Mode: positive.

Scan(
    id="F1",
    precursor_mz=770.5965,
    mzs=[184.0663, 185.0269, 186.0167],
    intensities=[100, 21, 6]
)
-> Best ion formula, uncertain: C44H83NO7P+. The selected precursor is its M+2 isotope peak. Observed at 20.1 min.

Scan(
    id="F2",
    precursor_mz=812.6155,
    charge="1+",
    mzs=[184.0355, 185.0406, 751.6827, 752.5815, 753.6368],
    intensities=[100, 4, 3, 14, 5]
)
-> Ion formula C46H87NO8P+; adduct and structure open. This scan alone may not settle the call. Observed at 21.0 min.

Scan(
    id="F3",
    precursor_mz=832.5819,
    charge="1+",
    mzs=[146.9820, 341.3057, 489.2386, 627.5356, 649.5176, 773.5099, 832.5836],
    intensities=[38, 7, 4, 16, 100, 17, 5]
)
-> Tentatively the lipid PC 38:4 (C46H84NO8P, [M+Na]+). (p = 0.50). Observed at 20.6 min.
Annotated peaks: 146.9820 C2H5NaO4P+; 341.3057 C21H41O3+; 773.5099 C43H75NaO8P+ (C3H9N lost); 832.5836 C46H84NNaO8P+ precursor

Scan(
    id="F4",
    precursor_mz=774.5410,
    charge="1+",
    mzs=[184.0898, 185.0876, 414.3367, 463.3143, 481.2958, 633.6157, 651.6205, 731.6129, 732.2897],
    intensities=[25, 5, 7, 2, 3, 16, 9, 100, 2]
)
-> Best ion formula, uncertain: C43H78NNaO7P+. This scan alone may not settle the call. Some main peaks are unassigned, so the spectrum may be mixed. Observed at 21.9 min.

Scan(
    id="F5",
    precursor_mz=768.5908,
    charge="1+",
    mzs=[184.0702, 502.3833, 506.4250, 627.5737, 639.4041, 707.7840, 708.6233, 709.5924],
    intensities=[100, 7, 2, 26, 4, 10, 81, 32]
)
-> Best ion formula, uncertain: C44H83NO7P+. This scan alone may not settle the call. Observed at 20.3 min.

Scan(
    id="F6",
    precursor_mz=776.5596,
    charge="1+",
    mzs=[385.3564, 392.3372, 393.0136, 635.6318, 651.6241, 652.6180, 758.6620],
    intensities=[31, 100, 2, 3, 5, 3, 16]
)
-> Best ion formula, uncertain: C45H79NO7P+. Observed at 21.5 min.

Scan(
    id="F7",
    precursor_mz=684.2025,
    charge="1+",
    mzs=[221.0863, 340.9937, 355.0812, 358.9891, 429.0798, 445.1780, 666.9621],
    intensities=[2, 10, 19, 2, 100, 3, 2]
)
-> Reads as siloxane background ion. This scan alone may not settle the call. (p = 0.93). Observed at 21.7 min.

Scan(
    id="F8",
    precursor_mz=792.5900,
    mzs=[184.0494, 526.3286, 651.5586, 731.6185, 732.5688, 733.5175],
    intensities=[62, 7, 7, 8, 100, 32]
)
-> Tentatively the lipid PC 38:4 (C46H84NO8P, [M+H-H2O]+). (p = 0.65). Observed at 20.1 min.
Annotated peaks: 526.3286 C28H49NO6P+; 732.5688 C44H79NO5P+ (C2H4O2 lost); 733.5175 C43H74O7P+ (C3H9N lost)

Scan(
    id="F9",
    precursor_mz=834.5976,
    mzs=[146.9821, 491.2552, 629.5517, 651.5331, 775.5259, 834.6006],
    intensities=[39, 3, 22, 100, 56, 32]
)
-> Best ion formula, uncertain: C46H86NNaO8P+. (p = 0.59). Observed at 21.4 min.
Annotated peaks: 146.9821 C2H5NaO4P+; 629.5517 C41H73O4+; 775.5259 C43H77NaO8P+ (C3H9N lost); 834.6006 C46H86NNaO8P+ precursor

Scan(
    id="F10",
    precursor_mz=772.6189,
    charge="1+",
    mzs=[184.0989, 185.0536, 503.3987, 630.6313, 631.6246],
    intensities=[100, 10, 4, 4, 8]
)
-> Best ion formula, uncertain: C44H87NO7P+. This scan alone may not settle the call. Some main peaks are unassigned, so the spectrum may be mixed. Observed at 21.7 min.

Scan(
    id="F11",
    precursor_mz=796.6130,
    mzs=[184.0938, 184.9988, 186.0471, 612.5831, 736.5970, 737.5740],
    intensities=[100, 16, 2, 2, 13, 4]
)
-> Best ion formula, uncertain: C46H85NO7P+. The selected precursor is its M+2 isotope peak. Observed at 20.0 min.

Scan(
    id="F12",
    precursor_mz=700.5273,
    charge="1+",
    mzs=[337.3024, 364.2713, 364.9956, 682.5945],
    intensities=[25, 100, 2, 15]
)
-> Best ion formula, uncertain: C39H75NO7P+. Observed at 20.5 min.

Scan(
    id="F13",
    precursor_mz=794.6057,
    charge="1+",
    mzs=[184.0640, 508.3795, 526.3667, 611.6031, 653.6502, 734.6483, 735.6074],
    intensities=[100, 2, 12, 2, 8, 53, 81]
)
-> Tentatively the lipid PC 38:3 (C46H86NO8P, [M+H-H2O]+). This scan alone may not settle the call. (p = 0.66). Observed at 21.6 min.
Annotated peaks: 526.3667 C29H53NO5P+; 735.6074 C45H84O5P+ (CHNO2 lost)

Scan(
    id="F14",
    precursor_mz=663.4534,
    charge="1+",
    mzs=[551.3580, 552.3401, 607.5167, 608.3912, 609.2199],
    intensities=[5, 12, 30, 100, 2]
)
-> Ion formula C42H64O4P+; adduct and structure open. This scan alone may not settle the call. Some main peaks are unassigned, so the spectrum may be mixed. Observed at 21.1 min.

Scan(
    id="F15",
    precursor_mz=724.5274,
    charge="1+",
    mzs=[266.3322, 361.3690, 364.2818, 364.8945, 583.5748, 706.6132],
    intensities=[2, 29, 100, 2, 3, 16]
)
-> Best ion formula, uncertain: C41H75NO7P+. This scan alone may not settle the call. Observed at 20.2 min.

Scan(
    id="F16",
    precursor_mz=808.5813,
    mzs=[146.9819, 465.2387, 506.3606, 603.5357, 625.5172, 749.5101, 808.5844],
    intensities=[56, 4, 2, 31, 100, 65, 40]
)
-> Best ion formula, uncertain: C44H84NNaO8P+. Likely class: Glycerophospholipids. (p = 0.64). Observed at 20.8 min.
Annotated peaks: 146.9819 C2H5NaO4P+; 603.5357 C39H71O4+; 749.5101 C41H75NaO8P+ (C3H9N lost); 808.5844 C44H84NNaO8P+ precursor

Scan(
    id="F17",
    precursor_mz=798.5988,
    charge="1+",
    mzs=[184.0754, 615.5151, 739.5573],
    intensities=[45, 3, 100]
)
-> Best ion formula, uncertain: C45H85NO8P+. This scan alone may not settle the call. Observed at 20.5 min.

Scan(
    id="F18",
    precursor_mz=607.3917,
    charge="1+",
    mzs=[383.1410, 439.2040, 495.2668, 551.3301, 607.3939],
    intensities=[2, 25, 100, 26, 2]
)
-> Likely formula C38H55O4P ([M+H]+, ion C38H56O4P+). Likely class: Organic phosphoric acids and derivatives. (p = 0.88). Observed at 21.1 min.
Structure candidates for C38H55O4P [M+H]+, most likely first: 0.16 CC(C)(C)c1ccc(OP(=O)(Oc2ccc(C(C)(C)C)cc2C(C)(C)C)Oc2ccc(C(C)(C)C)cc2C(C)(C)C)cc1 (in silico); 0.04 (2-tert-butylphenyl) bis(2,4-ditert-butylphenyl) phosphate, CC(C)(C)c1ccc(OP(=O)(Oc2ccccc2C(C)(C)C)Oc2ccc(C(C)(C)C)cc2C(C)(C)C)c(C(C)(C)C)c1; 0.80 none of these
Annotated peaks: 439.2040 C26H32O4P+; 495.2668 C30H40O4P+; 551.3301 C34H48O4P+ (C4H8 lost); 607.3939 C38H56O4P+ precursor

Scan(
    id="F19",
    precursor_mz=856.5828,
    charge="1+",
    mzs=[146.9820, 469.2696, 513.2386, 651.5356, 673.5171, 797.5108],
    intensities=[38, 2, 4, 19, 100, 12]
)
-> Tentatively the lipid PC 40:6 (C48H84NO8P, [M+Na]+). (p = 0.61). Observed at 20.2 min.
Annotated peaks: 146.9820 C2H5NaO4P+; 513.2386 C27H39NaO6P+; 797.5108 C45H75NaO8P+ (C3H9N lost)

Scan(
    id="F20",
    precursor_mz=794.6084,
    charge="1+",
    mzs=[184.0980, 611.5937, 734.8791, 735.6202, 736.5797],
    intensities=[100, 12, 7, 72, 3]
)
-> Best ion formula, uncertain: C46H85NO7P+. This scan alone may not settle the call. Observed at 20.0 min.

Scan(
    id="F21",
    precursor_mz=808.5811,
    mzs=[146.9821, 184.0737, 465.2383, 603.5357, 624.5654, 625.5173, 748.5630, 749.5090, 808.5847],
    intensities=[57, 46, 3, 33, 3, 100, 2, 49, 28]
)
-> Best ion formula, uncertain: C44H84NNaO8P+. Likely class: Glycerophospholipids. (p = 0.77). Observed at 21.2 min.
Annotated peaks: 146.9821 C2H5NaO4P+; 603.5357 C39H71O4+; 749.5090 C41H75NaO8P+ (C3H9N lost); 808.5847 C44H84NNaO8P+ precursor

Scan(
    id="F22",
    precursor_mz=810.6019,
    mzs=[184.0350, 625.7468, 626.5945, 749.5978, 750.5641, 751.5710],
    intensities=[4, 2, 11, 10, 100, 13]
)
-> Best ion formula, uncertain: C46H85NO8P+. This scan alone may not settle the call. Some main peaks are unassigned, so the spectrum may be mixed. Observed at 20.9 min.

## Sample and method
Acquired on: LTQ Velos ETD
Run type: pooled QC
Method: LC-MS/MS lipidomics positive mode
Project: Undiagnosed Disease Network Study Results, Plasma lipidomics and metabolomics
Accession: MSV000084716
